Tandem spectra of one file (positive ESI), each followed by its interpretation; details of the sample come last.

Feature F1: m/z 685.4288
685.432:197 "precursor"
442.312:229 "C31H40NO+"
441.305:904
342.182:368
325.229:184 "C21H29N2O+"
324.232:351 "C22H30NO+"
245.130:399
231.170:311 "C11H23N2O3+"
227.107:162 "C15H15O2+"
217.137:473
211.143:712 "C11H19N2O2+"
183.148:999
129.102:300 "C6H13N2O+"
86.097:209 "C5H12N+"
Assignment: Ion formula probably C36H57N6O7+. Estimated probability 0.56. Observed at 3.3 min.
Possible structures for C36H56N6O7 [M+H]+ (probability): 21% CCC(C)C(NC(=O)C(NC(=O)C1CCCN1C(=O)C(Cc1ccccc1)NC(=O)C1CCCN1)C(C)CC)C(=O)NC(C(=O)O)C(C)C | 79% something else

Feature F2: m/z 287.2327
271.035:88
211.136:122
211.092:135
198.140:129
197.127:350
189.045:92
158.103:99
148.084:106
132.102:264 "C6H14NO2+"
129.061:201
107.060:95 "C6H7N2+"
86.097:999 "C5H12N+"
84.956:115
84.044:144 "C4H6NO+"
Assignment: Likely formula C15H30N2O3 ([M+H]+, ion C15H31N2O3+). Likely class: Carboxylic acids and derivatives. Estimated probability 0.76. Observed at 3.3 min.
Possible structures for C15H30N2O3 [M+H]+ (probability): 10% CCC(C)C(NC(=O)NC(C)CCCC(C)C)C(=O)O | 4% CC(C)CC(N)C(=O)NC(CC(C)C)C(=O)OC(C)C | 86% something else

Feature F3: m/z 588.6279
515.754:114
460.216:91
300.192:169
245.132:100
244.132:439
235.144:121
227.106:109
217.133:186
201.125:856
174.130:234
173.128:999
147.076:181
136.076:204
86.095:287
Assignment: Fragments with one fitting formula: 147.076 C5H11N2O3+, 136.076 C8H10NO+, 86.095 C5H12N+. Formula: undetermined. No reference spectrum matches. Observed at 3.2 min.

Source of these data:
Organism or sample type: Cutibacterium acnes
Acquired on: maXis
Sample: material: bacterial culture; time: 72 h anaerobic incubation; extract: methanol; strain: Propionibacterium acnes HL005PA3; medium: fecal culture medium with bile salts; method: polar C18 reverse phase, positive ESI, maXis Q-ToF
Study: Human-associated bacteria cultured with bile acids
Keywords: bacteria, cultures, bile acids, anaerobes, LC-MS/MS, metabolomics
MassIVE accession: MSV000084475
